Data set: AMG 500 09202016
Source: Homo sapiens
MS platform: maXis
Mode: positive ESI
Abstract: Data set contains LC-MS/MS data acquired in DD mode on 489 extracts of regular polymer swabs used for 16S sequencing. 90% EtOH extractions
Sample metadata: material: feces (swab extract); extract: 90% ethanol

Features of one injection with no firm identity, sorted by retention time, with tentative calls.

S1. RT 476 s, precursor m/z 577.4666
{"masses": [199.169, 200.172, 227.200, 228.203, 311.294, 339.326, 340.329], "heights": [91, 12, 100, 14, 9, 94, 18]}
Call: Likely formula C32H64O8 ([M+H]+, ion C32H65O8+). (p = 0.76).
Peak formulas, by exact mass: 227.200 = C14H27O2+; 199.169 = C12H23O2+
Chance of each structure for C32H64O8 [M+H]+: CCCCCCCCCCCC(=O)OCCOCCOCCOCCOCCOCCOCCCCCCCC: 30%; CCCCCCCCCCOCCOCCOCCOCCOCCOCCOC(=O)CCCCCCCCC: 20%; other: 50%

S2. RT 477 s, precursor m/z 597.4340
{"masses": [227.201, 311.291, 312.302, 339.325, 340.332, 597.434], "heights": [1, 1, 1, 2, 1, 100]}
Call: Candidate ion formulas, none certain: C34H61O8+ (84% of fragment height). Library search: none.

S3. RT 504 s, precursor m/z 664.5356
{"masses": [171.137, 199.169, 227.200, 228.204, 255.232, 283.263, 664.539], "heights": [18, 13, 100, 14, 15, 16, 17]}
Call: Composition C36H74NO9+; not identified further. This scan alone may not settle the call.

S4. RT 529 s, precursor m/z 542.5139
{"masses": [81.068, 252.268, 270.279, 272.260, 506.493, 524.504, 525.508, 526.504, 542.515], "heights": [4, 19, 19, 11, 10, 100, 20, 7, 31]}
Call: Best ion formula, uncertain: C33H68NO4+. Another ion of the same compound would help confirm this.

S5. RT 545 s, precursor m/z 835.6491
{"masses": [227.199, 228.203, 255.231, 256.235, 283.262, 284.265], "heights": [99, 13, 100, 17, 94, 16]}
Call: Best ion formula, uncertain: C46H91O12+. Another ion of the same compound would help confirm this. (p = 0.73).
Peak formulas, by exact mass: 283.262 = C18H35O2+; 255.231 = C16H31O2+; 227.199 = C14H27O2+

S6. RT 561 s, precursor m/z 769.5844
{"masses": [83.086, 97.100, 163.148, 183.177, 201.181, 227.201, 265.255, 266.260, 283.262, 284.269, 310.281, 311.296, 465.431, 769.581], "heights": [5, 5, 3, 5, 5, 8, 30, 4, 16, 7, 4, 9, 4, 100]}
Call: Fragments with one fitting formula: 163.148 C12H19+, 97.100 C7H13+. No confident formula. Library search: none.

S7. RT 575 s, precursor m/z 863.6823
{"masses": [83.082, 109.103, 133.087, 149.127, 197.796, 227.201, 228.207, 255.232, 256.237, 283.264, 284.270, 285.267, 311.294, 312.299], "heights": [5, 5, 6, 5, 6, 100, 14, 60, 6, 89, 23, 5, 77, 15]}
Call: Best ion formula, uncertain: C48H95O12+. Another ion of the same compound would help confirm this.

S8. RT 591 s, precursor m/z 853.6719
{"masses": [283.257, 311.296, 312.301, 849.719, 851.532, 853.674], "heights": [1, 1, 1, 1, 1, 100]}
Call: Best ion formula, uncertain: C48H94NaO10+. Another ion of the same compound would help confirm this.

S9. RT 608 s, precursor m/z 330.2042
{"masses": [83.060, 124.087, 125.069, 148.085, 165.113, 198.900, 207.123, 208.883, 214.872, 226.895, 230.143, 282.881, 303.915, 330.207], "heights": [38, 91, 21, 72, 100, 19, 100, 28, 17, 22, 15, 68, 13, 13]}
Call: Fragments with one fitting formula: 83.060 C4H7N2+. No confident formula. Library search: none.

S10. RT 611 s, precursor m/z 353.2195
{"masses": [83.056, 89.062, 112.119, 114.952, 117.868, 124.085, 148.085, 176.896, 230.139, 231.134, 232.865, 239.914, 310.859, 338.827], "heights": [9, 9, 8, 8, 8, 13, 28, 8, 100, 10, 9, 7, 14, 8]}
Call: No confident formula. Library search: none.

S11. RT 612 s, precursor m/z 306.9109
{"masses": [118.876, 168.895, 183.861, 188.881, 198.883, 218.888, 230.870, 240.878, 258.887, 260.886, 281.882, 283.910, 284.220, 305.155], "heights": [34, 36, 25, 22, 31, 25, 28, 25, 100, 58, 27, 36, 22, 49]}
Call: Likely inorganic or metal-containing ion. (p = 0.65)

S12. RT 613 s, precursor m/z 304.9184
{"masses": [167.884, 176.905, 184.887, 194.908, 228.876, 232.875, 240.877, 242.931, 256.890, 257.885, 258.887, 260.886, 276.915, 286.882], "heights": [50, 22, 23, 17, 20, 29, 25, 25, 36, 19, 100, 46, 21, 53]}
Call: Likely inorganic or metal-containing ion. (p = 0.65)

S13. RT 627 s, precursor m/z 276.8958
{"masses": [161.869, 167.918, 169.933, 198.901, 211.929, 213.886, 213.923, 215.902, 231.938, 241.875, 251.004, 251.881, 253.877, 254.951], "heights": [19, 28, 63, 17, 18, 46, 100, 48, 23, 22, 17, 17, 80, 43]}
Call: Likely inorganic or metal-containing ion. (p = 0.65)

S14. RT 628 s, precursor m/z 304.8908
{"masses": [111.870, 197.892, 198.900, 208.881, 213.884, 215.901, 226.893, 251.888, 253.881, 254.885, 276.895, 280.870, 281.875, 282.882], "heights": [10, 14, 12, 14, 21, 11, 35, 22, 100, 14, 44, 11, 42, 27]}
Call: Likely inorganic or metal-containing ion. (p = 0.80)

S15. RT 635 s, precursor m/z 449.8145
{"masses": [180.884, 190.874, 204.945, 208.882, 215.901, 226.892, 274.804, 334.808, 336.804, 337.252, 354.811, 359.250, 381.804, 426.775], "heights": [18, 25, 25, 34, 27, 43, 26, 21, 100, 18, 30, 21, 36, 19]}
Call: Likely inorganic or metal-containing ion. (p = 0.65)

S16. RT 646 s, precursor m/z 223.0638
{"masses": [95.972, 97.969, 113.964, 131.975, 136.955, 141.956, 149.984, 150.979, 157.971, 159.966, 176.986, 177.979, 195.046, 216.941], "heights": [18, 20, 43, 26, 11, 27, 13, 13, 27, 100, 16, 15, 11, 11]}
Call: Likely inorganic or metal-containing ion. (p = 0.80)

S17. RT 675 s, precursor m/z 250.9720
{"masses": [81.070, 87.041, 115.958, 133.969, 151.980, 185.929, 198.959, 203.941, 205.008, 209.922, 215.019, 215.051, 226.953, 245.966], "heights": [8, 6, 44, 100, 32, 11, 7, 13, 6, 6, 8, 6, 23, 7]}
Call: Likely inorganic or metal-containing ion. (p = 0.80)

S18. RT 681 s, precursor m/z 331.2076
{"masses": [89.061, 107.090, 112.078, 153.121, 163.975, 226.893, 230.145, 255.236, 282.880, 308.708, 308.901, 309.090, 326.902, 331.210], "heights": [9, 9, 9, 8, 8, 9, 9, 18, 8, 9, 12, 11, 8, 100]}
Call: No confident formula. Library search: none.

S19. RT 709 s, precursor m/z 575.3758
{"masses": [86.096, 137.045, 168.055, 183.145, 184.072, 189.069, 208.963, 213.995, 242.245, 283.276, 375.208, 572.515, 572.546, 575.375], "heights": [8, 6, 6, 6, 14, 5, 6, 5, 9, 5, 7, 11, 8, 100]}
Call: Fragments with one fitting formula: 137.045 C5H5N4O+, 86.096 C5H12N+. No confident formula. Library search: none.

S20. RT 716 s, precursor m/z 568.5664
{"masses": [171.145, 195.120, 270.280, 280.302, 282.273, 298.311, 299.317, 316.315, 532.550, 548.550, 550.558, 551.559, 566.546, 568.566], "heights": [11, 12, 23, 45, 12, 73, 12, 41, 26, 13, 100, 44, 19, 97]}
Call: Composition C36H74NO3+; not identified further.

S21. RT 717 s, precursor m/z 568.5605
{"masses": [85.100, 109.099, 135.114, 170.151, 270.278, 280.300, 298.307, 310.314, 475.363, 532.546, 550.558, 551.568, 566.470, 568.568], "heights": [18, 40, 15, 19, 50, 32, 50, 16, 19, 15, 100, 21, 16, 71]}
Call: Fragments with one fitting formula: 85.100 C6H13+. No confident formula. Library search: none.

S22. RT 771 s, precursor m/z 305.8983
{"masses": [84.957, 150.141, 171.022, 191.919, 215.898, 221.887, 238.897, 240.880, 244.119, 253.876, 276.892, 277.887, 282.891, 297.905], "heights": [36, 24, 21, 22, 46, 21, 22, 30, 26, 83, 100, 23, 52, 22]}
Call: Likely inorganic or metal-containing ion. (p = 0.65)
